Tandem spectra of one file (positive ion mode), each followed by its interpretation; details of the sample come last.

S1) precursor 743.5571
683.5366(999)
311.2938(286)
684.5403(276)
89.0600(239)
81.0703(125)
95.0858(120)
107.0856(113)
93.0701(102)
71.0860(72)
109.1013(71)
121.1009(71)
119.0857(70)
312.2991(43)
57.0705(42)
Fragments with one fitting formula: 119.0857 C9H11+, 109.1013 C8H13+, 107.0856 C8H11+, 95.0858 C7H11+, 93.0701 C7H9+, 89.0600 C4H9O2+, 81.0703 C6H9+, 71.0860 C5H11+. Possible markers: 89.0600 (polyethylene glycol unit). It comes off at 10.1 min.

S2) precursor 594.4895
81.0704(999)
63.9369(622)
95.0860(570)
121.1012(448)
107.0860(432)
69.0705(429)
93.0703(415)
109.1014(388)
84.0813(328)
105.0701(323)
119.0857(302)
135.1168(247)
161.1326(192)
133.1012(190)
Fragments with one fitting formula: 161.1326 C12H17+, 119.0857 C9H11+, 109.1014 C8H13+, 107.0860 C8H11+, 105.0701 C8H9+, 95.0860 C7H11+, 93.0703 C7H9+, 84.0813 C5H10N+, 81.0704 C6H9+, 69.0705 C5H9+. Possible markers: 84.0813 (lysine or pipecolate immonium). It comes off at 10.2 min.

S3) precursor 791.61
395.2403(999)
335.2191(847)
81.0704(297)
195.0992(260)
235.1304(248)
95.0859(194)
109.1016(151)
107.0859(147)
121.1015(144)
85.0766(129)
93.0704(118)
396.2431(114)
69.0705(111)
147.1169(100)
Fragments with one fitting formula: 109.1016 C8H13+, 107.0859 C8H11+, 95.0859 C7H11+, 93.0704 C7H9+, 85.0766 C4H9N2+, 81.0704 C6H9+, 69.0705 C5H9+. It comes off at 10.3 min.

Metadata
Organism: Euphorbiaceae
MS platform: Q-Exactive Plus
Preparation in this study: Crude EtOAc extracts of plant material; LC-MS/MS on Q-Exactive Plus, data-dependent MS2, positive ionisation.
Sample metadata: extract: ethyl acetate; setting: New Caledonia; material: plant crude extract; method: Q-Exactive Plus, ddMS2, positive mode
Study: New Caledonian Euphorbiaceae part2
Accession: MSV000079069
